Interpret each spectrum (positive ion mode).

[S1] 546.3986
  133.085 | 173
  135.084 | 171
  147.081 | 192 C10H11O+
  247.204 | 406 C17H27O+
  291.233 | 152 C19H31O2+
  403.232 | 187 C20H35O8+
  529.372 | 661 C29H53O8+ (NH3 lost)
  530.373 | 233
  531.372 | 196
  546.400 | 1000 C29H56NO8+ precursor
ID: Ion formula probably C29H56NO8+. Confidence 0.58. Retention 7.8 min.

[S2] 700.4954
  120.078 | 161
  126.089 | 220
  138.091 | 1000 C8H12NO+
  139.094 | 147
  156.100 | 445
  520.435 | 726 C32H58NO4+
  521.435 | 409 C36H57O2+
  522.440 | 219
  538.441 | 220 C32H60NO5+
  682.482 | 305 C38H68NO9+ (H2O lost)
ID: A weak lead: HexCer 32:3;O4, C38H69NO10, [M+H]+. Confidence 0.68. Retention 9.8 min.

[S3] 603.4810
  139.110 | 67
  311.286 | 77
  339.320 | 60
  349.351 | 91
  387.402 | 85
  405.410 | 168 C28H53O+
  423.419 | 1000 C28H55O2+
  424.423 | 241
  425.428 | 115
  441.435 | 106 C28H57O3+
ID: C34H67O8+; most likely C34H66O8 as [M+H]+. No structure assigned. Confidence 0.90. Retention 10.0 min.

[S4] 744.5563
  247.241 | 124 C18H31+
  272.260 | 243 C16H34NO2+
  280.256 | 127
  292.263 | 165 C19H34NO+
  310.270 | 132
  348.291 | 125 C22H38NO2+
  546.487 | 210 C35H64NO3+
  547.483 | 122 C39H63O+
  564.498 | 1000 C35H66NO4+
  565.500 | 392
ID: Ion formula probably C41H78NO10+. Confidence 0.58. Retention 10.3 min.

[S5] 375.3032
  197.130 | 93
  207.117 | 72 C16H15+
  209.130 | 70 C16H17+
  223.147 | 57 C17H19+
  234.139 | 86
  235.149 | 119 C18H19+
  236.154 | 60
  249.164 | 212 C19H21+
  250.169 | 117
  375.305 | 1000 C28H39+ precursor
ID: Ion formula probably C28H39+. Another ion of the same compound would help confirm this. Confidence 0.75. Retention 10.5 min.

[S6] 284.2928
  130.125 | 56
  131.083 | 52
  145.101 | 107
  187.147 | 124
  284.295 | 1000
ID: Ion formula probably C18H38NO+. Retention 10.6 min.

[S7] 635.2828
  447.215 | 61
  475.212 | 82
  487.212 | 76 C28H32NaO6+
  547.265 | 84
  575.261 | 557 C32H40NaO8+ (C2H4O2 lost)
  576.267 | 238
  577.273 | 110
  607.291 | 144 C33H44NaO9+ (CO lost)
  633.431 | 62
  635.287 | 1000 C34H44NaO10+ precursor
ID: Ion formula probably C34H44NaO10+. Confidence 0.82. Retention 10.6 min.
Possible structures for C34H44O10 [M+Na]+ (probability): CC(=O)OCC1=C(C)CC(C(C)C2CCC3C4CC5OC56C(OC(C)=O)C=CC(=O)C6(COC(C)=O)C4CCC23C)OC1=O: 0.05; CC(=O)OCC1=C(C)CC(C(C)C2CCC3C4CC5OC56C(OC(C)=O)C=CC(=O)C6(C)C4CC(OC(C)=O)C23C)OC1=O: 0.04; CC(=O)OCC1=C(C)CC(C(C)C2CC(OC(C)=O)C3C4CC5OC56C(OC(C)=O)C=CC(=O)C6(C)C4CCC23C)OC1=O: 0.03; something else: 0.88

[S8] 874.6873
  377.319 | 1000 C28H41+
  378.324 | 265
  395.330 | 246 C28H43O+
  396.333 | 154
  411.328 | 100 C28H43O2+
  429.334 | 225 C28H45O3+
  446.364 | 184 C28H48NO3+
  451.317 | 930 C30H43O3+
  452.319 | 173
  469.329 | 139 C30H45O4+
ID: Ion formula probably C56H92NO6+. Confidence 0.53. Retention 10.9 min.

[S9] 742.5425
  181.157 | 129 C12H21O+
  278.245 | 183 C18H32NO+
  290.247 | 532 C19H32NO+
  291.249 | 173
  308.257 | 259 C19H34NO2+
  562.481 | 874 C35H64NO4+
  563.483 | 197
  723.569 | 135
  724.536 | 1000 C41H74NO9+ (H2O lost)
  725.541 | 263
ID: C41H76NO10+; most likely C41H75NO10 as [M+H]+. No structure assigned. Confidence 0.73. Retention 10.9 min.

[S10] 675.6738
  95.084 | 80 C7H11+
  114.091 | 94 C6H12NO+
  149.135 | 93
  161.120 | 60
  303.300 | 73 C17H39N2O2+
  338.343 | 1000 C22H44NO+
  339.346 | 247
  376.304 | 79
  643.458 | 65
  672.430 | 73
ID: The ion is C44H87N2O2+. A better scan would help confirm this. Confidence 0.92. Retention 11.6 min.

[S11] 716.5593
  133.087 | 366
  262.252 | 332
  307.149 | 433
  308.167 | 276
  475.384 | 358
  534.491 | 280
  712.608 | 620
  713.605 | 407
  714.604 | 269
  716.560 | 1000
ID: Ion formula probably C40H76NO9+. The selected precursor is its M+2 isotope peak. Retention 11.8 min.

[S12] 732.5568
  236.152 | 687 C10H22NO5+
  253.073 | 232
  271.084 | 232
  456.372 | 289 C26H50NO5+
  474.379 | 1000 C26H52NO6+
  498.380 | 382 C28H52NO6+
  556.531 | 317 C34H70NO4+
  729.519 | 219
  729.606 | 266
  732.552 | 321
ID: C40H78NO10+; most likely C40H77NO10 as [M+H]+. No structure assigned. Class: Sphingolipids. A better scan would help confirm this. Confidence 0.84. Retention 11.8 min.
Possible structures for C40H77NO10 [M+H]+ (probability): CCCCCCCCCCCCCCCC(O)C(COC1OC(C(=O)O)C(O)C(O)C1O)NC(=O)C(O)CCCCCCCCCCCCCC (in silico): 0.18; something else: 0.82

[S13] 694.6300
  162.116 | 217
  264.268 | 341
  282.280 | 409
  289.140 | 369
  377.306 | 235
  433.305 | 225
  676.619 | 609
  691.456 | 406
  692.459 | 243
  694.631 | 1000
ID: Ion formula probably C43H84NO5+. Retention 13.4 min.

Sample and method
Source: Cyanobacteria
Instrument: maXis
Study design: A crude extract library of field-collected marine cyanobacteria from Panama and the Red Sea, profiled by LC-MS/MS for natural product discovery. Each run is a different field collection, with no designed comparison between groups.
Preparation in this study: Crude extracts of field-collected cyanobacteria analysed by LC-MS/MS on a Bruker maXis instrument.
Method: maXis LC-MS/MS
Material: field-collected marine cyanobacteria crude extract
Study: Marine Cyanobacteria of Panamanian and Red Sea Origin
Tags: cyanobacteria
